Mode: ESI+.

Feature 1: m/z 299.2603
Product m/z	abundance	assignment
71.087	607	C5H11+
79.056	307	C6H7+
81.071	934	C6H9+
83.087	244	C6H11+
91.055	205	C7H7+
95.086	736	C7H11+
97.103	237	C7H13+
105.071	168	C8H9+
107.087	411	C8H11+
109.102	570	C8H13+
119.087	165	C9H11+
121.102	141	C9H13+
123.118	616	C9H15+
133.102	235	C10H13+
141.129	999	C9H17O+
147.118	211	C11H15+
149.132	142	C11H17+
161.134	190	C12H17+
ID: [M+H]+ of C18H34O3; best candidate, uncertain: 10-Oxooctadecanoic acid, CCCCCCCCC(=O)CCCCCCCCC(=O)O. Class: Fatty Acyls. Confidence 0.65. Eluted at 7.8 min.
Ranked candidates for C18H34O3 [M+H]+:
- 10-Oxooctadecanoic acid, CCCCCCCCC(=O)CCCCCCCCC(=O)O: 0.65
- none of these: 0.35

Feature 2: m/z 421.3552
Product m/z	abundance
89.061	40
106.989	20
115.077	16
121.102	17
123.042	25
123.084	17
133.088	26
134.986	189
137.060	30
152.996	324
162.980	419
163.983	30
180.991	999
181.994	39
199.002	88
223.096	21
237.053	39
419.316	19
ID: Ion formula probably C23H49O6+. Some main peaks are unassigned, so the spectrum may be mixed. Eluted at 7.8 min.

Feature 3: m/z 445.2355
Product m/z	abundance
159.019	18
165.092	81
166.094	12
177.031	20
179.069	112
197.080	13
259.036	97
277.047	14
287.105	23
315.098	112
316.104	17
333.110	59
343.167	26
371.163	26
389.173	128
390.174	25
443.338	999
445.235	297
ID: Ion formula probably C20H39NaO7P+. A better scan would help confirm this. Some main peaks are unassigned, so the spectrum may be mixed. Eluted at 7.9 min.

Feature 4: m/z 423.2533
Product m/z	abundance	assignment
89.061	25
109.104	12
123.082	22
133.087	16
134.985	196	C3H4O4P+
152.995	328	C3H6O5P+
154.000	17
162.980	409	C4H4O5P+
165.091	24
180.991	999	C4H6O6P+
181.083	14
181.994	44
199.001	103
209.077	13
237.054	56	C8H14O6P+
237.109	14
295.155	14
355.222	13
ID: [M+H]+ of C20H39O7P; best candidate, uncertain: dibutyl 2-dibutoxyphosphorylbutanedioate, CCCCOC(=O)CC(C(=O)OCCCC)P(=O)(OCCCC)OCCCC. A better scan would help confirm this. Confidence 0.57. Eluted at 7.9 min.
Ranked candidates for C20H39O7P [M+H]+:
- dibutyl 2-dibutoxyphosphorylbutanedioate, CCCCOC(=O)CC(C(=O)OCCCC)P(=O)(OCCCC)OCCCC: 0.57
- none of these: 0.43

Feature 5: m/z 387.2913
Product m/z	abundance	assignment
123.043	97
139.075	82	C8H11O2+
151.077	406	C9H11O2+
163.113	65	C11H15O+
173.097	71	C12H13O+
175.112	147	C12H15O+
176.085	65
177.092	232	C11H13O2+
179.109	75	C11H15O2+
181.084	67
183.065	74
191.107	999	C12H15O2+
192.112	140
197.080	81
205.124	235	C13H17O2+
255.124	212
371.344	79
387.287	93	precursor
ID: Ion formula probably C25H39O3+. A better scan would help confirm this. Confidence 0.76. Eluted at 8.0 min.
Ranked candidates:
- 11'-Carboxy-gamma-chromanol, Cc1c(O)cc2c(c1C)OC(C)(CCCC(C)CCCC(C)CCC(=O)O)CC2 as [M+H-H2O]+: 0.08
- CCCCCCCC=CCC1(C)CCc2c(C)c(OC(C)=O)c(C)c(C)c2O1 as [M+H]+: 0.07
- CC(=O)C(C)CCCC(C)=CCCC1(C)CCc2c(C)c(O)c(C)c(C)c2O1 as [M+H]+: 0.04
- none of these: 0.81

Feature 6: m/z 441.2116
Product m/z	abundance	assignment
123.042	593
123.081	393
137.058	381	C6H10NaO2+
137.097	413	C9H13O+
165.053	317	C7H10NaO3+
165.092	999	C10H13O2+
177.090	323
179.108	331	C11H15O2+
181.084	285	C8H14NaO3+
195.099	371	C9H16NaO3+
209.079	481
223.095	345
237.111	650
251.128	305
255.124	318
267.122	311
311.152	362	C16H23O6+
439.228	307
ID: Ion formula probably C20H34NaO9+. A better scan would help confirm this. Confidence 0.53. Eluted at 8.2 min.

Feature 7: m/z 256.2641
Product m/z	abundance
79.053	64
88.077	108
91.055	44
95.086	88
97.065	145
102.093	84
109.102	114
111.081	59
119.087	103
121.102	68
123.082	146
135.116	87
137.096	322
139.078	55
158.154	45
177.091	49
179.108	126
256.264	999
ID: Composition C16H34NO+; not identified further. Eluted at 8.2 min.

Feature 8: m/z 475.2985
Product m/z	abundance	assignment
93.070	75	C7H9+
123.043	153
123.081	96
137.060	100
137.096	87	C9H13O+
181.084	118
197.080	189
251.048	999
252.051	128
255.120	103	C20H15+
307.110	895	C16H20O4P+
308.112	156
363.174	658	C20H28O4P+
364.177	216
365.183	72
419.238	93	C24H36O4P+ (loss of C4H8)
472.346	72
473.327	110
ID: C28H44O4P+; most likely C28H43O4P as [M+H]+. No structure assigned. Confidence 0.86. Eluted at 8.4 min.
Ranked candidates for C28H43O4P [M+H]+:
- bis(2,4-ditert-butylphenyl) hydrogen phosphate, CC(C)(C)c1ccc(OP(=O)(O)Oc2ccc(C(C)(C)C)cc2C(C)(C)C)c(C(C)(C)C)c1: 0.44
- bis(2,6-ditert-butylphenyl) hydrogen phosphate, CC(C)(C)c1cccc(C(C)(C)C)c1OP(=O)(O)Oc1c(C(C)(C)C)cccc1C(C)(C)C: 0.07
- bis(4-tert-butylphenyl) 2-ethylhexyl phosphate, CCCCC(CC)COP(=O)(Oc1ccc(C(C)(C)C)cc1)Oc1ccc(C(C)(C)C)cc1: 0.04
- CC(C)(C)CC(C)(C)c1ccc(OP(=O)(O)Oc2ccc(C(C)(C)CC(C)(C)C)cc2)cc1: 0.03
- none of these: 0.42

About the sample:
Species: Homo sapiens
MS platform: maXis
Preparation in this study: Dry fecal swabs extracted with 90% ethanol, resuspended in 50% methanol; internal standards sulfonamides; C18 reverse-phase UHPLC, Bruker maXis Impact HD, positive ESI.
Material: feces (swab extract)
Extract: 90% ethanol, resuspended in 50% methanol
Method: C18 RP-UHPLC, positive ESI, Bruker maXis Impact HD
Data set: feeding study
